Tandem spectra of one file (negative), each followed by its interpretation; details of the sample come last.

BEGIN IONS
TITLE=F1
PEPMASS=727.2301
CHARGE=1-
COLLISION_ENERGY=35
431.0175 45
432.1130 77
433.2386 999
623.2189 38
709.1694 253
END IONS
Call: Ranked ion formulas (unconfirmed): C23H44N4O20P- 0.39. RT = 1750 s

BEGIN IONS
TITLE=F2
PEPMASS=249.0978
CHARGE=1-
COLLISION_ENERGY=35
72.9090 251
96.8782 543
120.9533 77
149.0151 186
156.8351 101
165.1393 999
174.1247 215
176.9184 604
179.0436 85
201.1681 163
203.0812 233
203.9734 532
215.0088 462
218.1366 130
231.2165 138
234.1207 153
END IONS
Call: No annotation. RT = 1710 s

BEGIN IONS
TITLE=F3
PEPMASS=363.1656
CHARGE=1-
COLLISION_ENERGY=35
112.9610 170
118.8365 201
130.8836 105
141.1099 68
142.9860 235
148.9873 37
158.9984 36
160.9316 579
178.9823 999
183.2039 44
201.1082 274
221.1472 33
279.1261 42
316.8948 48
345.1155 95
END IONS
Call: Ion formula probably C16H27O9-. This ion alone may not settle the call. Some main peaks are unassigned, so the spectrum may be mixed. RT = 1771 s

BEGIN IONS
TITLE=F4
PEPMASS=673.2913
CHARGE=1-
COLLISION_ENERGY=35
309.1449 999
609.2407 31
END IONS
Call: Ranked ion formulas (unconfirmed): C39H43F2N2O4S- 0.41. RT = 1770 s

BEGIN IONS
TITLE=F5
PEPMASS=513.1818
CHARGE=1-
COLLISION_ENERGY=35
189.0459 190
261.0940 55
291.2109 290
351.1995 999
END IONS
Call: Ranked ion formulas (unconfirmed): C28H28F3N2O2S- 0.54. If right, neutral C28H29F3N2O2S, [M-H]-. Assuming C28H28F3N2O2S-: main product ions: 291.2109 C22H27-, 261.0940 C13H16F3S-. RT = 1759 s

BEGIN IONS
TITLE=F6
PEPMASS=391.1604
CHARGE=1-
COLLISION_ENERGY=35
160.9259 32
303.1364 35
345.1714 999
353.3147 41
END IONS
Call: Ion formula probably C17H27O10-. This scan alone may not settle the call. Some main peaks are unassigned, so the spectrum may be mixed. RT = 1706 s

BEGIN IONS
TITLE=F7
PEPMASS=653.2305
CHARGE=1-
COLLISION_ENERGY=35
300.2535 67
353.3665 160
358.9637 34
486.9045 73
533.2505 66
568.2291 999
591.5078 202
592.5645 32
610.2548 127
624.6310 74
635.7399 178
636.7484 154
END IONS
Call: Ranked ion formulas (unconfirmed): C22H46N4O12PS2- 0.17; C28H37N4O14- 0.09. RT = 1724 s

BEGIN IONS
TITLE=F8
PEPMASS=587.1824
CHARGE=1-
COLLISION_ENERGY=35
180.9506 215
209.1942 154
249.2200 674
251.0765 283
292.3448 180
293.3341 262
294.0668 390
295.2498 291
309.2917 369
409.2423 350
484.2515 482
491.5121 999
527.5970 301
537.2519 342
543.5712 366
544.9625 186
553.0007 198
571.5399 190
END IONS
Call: Ion formula probably C22H35O18-. Some main peaks are unassigned, so the spectrum may be mixed. RT = 1743 s

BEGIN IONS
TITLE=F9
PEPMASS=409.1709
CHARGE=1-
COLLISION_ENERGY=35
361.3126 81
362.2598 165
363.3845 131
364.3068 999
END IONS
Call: Ion formula probably C17H29O11-. This scan alone may not settle the call. Some main peaks are unassigned, so the spectrum may be mixed. RT = 1767 s

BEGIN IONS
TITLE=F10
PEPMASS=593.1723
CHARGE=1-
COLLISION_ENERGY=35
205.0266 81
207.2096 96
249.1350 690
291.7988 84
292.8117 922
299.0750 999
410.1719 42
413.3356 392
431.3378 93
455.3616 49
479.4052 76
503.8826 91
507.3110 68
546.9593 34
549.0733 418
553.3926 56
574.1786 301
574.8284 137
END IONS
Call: Ion formula probably C24H33O17-. Some main peaks are unassigned, so the spectrum may be mixed. RT = 1717 s

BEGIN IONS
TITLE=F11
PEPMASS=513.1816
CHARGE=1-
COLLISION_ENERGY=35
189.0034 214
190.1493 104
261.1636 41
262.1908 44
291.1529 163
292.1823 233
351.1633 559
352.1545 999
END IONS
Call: Ranked ion formulas (unconfirmed): C25H29N4O6S- 0.08. RT = 1764 s

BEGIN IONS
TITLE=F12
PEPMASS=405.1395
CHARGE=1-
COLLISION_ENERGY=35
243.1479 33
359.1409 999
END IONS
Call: Ion formula probably C17H25O11-. Some main peaks are unassigned, so the spectrum may be mixed. RT = 1704 s

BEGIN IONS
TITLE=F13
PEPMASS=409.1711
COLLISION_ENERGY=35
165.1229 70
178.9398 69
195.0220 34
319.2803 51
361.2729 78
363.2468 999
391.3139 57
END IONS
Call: The ion is C17H29O11-. This scan alone may not settle the call. Some main peaks are unassigned, so the spectrum may be mixed. RT = 1679 s

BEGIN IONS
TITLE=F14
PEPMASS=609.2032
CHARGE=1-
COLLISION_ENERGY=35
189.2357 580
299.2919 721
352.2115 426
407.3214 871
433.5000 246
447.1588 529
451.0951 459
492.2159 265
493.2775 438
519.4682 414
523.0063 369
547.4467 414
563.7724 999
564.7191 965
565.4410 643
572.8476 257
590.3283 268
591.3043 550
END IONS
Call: Ion formula probably C25H37O17-. Some main peaks are unassigned, so the spectrum may be mixed. RT = 1741 s

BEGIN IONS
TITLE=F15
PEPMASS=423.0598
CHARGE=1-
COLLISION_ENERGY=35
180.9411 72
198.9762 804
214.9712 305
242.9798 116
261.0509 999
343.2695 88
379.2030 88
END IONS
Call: Not annotated. RT = 1681 s

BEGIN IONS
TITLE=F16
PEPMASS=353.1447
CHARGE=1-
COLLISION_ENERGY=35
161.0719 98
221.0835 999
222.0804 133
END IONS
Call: Ranked ion formulas (unconfirmed): C19H21N4OS- 0.23. RT = 1656 s

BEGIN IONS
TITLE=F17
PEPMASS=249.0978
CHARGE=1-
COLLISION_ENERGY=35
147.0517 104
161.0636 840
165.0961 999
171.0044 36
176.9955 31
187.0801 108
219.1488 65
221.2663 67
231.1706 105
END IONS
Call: Ranked ion formulas (unconfirmed): C11H21O2S2- 0.19. RT = 1734 s

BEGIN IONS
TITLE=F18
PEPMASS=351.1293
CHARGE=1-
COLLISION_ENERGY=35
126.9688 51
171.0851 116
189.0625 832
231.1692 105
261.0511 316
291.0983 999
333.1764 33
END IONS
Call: Ranked ion formulas (unconfirmed): C15H19N4O6- 0.12. RT = 1763 s

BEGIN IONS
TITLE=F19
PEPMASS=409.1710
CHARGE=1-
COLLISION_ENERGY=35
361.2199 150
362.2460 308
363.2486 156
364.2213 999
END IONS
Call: The ion is C17H29O11-. This scan alone may not settle the call. Some main peaks are unassigned, so the spectrum may be mixed. RT = 1763 s

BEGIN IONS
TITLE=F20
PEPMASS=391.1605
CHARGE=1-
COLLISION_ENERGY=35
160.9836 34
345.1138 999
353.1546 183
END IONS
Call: Ion formula probably C17H27O10-. This scan alone may not settle the call. Some main peaks are unassigned, so the spectrum may be mixed. RT = 1699 s

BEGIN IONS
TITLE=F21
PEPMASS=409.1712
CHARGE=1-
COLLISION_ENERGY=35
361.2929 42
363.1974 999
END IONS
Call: The ion is C17H29O11-. This scan alone may not settle the call. Some main peaks are unassigned, so the spectrum may be mixed. RT = 1757 s

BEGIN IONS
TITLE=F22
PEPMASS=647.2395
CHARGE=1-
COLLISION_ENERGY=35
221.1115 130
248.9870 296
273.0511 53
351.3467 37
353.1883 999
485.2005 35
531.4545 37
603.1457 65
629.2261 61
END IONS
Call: Ranked ion formulas (unconfirmed): C30H39N4O10S- 0.12. RT = 1730 s

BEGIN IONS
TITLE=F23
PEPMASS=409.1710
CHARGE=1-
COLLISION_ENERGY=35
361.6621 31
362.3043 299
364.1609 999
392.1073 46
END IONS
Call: The ion is C17H29O11-. This scan alone may not settle the call. Some main peaks are unassigned, so the spectrum may be mixed. RT = 1765 s

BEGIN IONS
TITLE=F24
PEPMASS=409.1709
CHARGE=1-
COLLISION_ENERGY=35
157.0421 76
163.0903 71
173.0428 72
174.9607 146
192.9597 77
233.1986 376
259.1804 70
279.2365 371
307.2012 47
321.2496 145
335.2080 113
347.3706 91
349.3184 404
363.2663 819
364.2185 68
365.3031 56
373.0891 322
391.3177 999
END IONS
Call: Ion formula probably C17H29O11-. This scan alone may not settle the call. Some main peaks are unassigned, so the spectrum may be mixed. RT = 1697 s

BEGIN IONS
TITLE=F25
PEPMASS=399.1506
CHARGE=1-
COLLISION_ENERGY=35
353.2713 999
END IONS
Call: Ion formula probably C15H27O12-. This ion alone may not settle the call. Some main peaks are unassigned, so the spectrum may be mixed. RT = 1752 s

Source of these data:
Listed for the study as a whole: Petroselinum crispum, blank sample
Instrument: LTQ-FT (Thermo Fisher Scientific)
This injection: cultivar: Paramount; organism: Petroselinum crispum; treatment: cultivation shelf grown, 15N labeled; tissue: shoot
Study: LC-MS analysis of parsley
